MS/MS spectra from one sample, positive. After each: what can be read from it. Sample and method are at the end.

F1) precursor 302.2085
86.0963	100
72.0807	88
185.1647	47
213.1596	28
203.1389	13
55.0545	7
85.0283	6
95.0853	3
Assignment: [M+H]+ of C14H27N3O4; a weak lead is Ile-Val-Ala, CCC(C)C(N)C(=O)NC(C(=O)NC(C)C(=O)O)C(C)C or something close to it. RT 3.6 min.
Structure candidates for C14H27N3O4 [M+H]+, most likely first: 24% Ile-Val-Ala, CCC(C)C(N)C(=O)NC(C(=O)NC(C)C(=O)O)C(C)C; 4% Val-Ile-Ala, CCC(C)C(NC(=O)C(N)C(C)C)C(=O)NC(C)C(=O)O; 3% Leu-Val-Ala, CC(C)CC(N)C(=O)NC(C(=O)NC(C)C(=O)O)C(C)C; 69% other
Peak formulas, by exact mass: 55.0545 = C4H7+; 72.0807 = C4H10N+; 85.0283 = C4H5O2+; 86.0963 = C5H12N+; 185.1647 = C10H21N2O+; 203.1389 = C9H19N2O3+ (C5H9NO lost); 213.1596 = C11H21N2O2+ (C3H7NO2 lost)

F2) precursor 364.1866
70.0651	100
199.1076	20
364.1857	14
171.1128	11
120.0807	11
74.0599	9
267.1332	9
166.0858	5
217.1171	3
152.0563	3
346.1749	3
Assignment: Likely Pro-Thr-Phe, CC(O)C(NC(=O)C1CCCN1)C(=O)NC(Cc1ccccc1)C(=O)O or a close isomer (C18H25N3O5, [M+H]+). RT 3.6 min.
Structure candidates for C18H25N3O5 [M+H]+, most likely first: 73% Pro-Thr-Phe, CC(O)C(NC(=O)C1CCCN1)C(=O)NC(Cc1ccccc1)C(=O)O; 27% other
Peak formulas, by exact mass: 70.0651 = C4H8N+; 74.0599 = C3H8NO+; 120.0807 = C8H10N+; 166.0858 = C9H12NO2+; 171.1128 = C8H15N2O2+; 199.1076 = C9H15N2O3+; 267.1332 = C13H19N2O4+ (C5H7NO lost); 364.1857 = C18H26N3O5+ precursor

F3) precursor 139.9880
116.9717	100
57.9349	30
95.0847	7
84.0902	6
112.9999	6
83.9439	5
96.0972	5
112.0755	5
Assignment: Reads as inorganic or metal-containing ion. A better scan would help confirm this. RT 3.7 min.

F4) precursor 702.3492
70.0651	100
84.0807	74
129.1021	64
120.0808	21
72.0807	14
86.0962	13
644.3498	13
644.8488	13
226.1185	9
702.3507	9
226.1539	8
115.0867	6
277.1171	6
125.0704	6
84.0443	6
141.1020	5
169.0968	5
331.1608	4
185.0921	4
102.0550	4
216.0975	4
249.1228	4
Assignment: Likely formula C30H51N7O10S ([M+H]+, ion C30H52N7O10S+). A better scan would help confirm this. RT 3.7 min.
Peak formulas, by exact mass: 70.0651 = C4H8N+; 72.0807 = C4H10N+; 84.0443 = C4H6NO+; 84.0807 = C5H10N+; 86.0962 = C5H12N+; 115.0867 = C5H11N2O+; 120.0808 = C8H10N+; 125.0704 = C6H9N2O+; 129.1021 = C6H13N2O+; 141.1020 = C7H13N2O+; 169.0968 = C8H13N2O2+; 185.0921 = C8H13N2O3+; 226.1185 = C10H16N3O3+; 226.1539 = C11H20N3O2+; 277.1171 = C14H17N2O4+; 702.3507 = C30H52N7O10S+ precursor

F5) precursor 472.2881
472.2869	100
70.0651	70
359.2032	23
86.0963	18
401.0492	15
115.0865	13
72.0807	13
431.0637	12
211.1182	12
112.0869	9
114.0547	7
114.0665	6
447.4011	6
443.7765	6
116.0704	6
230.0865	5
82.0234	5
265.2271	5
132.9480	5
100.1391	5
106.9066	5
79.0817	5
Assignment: By mass alone: 116.0704 C5H10NO2+, 115.0865 C5H11N2O+, 114.0547 C5H8NO2+, 112.0869 C5H10N3+, 86.0963 C5H12N+, 72.0807 C4H10N+, 70.0651 C4H8N+. No confident formula. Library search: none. RT 3.8 min.

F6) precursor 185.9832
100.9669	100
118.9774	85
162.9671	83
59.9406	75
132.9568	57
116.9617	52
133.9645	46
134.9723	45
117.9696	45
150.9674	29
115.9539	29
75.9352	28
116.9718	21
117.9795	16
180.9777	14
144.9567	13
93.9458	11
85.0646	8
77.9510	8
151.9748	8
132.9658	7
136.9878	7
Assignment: Reads as inorganic or metal-containing ion. RT 3.8 min.

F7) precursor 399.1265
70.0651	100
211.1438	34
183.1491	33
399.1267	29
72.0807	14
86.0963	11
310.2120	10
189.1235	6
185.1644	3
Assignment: [M+Na]+ of C17H20N4O6, probably Riboflavin, Cc1cc2nc3c(=O)[nH]c(=O)nc-3n(CC(O)C(O)C(O)CO)c2cc1C. Class: Pteridines and derivatives. This ion alone may not settle the call. RT 3.8 min.
Peak formulas, by exact mass: 70.0651 = C4H8N+; 72.0807 = C4H10N+; 86.0963 = C5H12N+; 399.1267 = C17H20N4NaO6+ precursor

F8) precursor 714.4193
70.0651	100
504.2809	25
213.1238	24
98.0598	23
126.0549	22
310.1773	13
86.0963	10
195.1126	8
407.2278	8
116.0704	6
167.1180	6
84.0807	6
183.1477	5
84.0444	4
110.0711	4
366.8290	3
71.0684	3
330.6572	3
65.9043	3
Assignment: By mass alone: 167.1180 C9H15N2O+, 126.0549 C6H8NO2+, 116.0704 C5H10NO2+, 98.0598 C5H8NO+, 86.0963 C5H12N+, 84.0807 C5H10N+, 70.0651 C4H8N+. No confident formula. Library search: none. RT 3.8 min.

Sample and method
Source: Mus musculus
MS platform: Q Exactive
Study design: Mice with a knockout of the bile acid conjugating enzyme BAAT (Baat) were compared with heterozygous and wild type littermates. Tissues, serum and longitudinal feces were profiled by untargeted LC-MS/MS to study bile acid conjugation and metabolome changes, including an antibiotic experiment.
Sample: extract: 70% methanol; genotype: Baat knockout; material: kidney
Title: BAAT knockout mouse metabolome
Keywords: Mouse, bile acid, BAAT
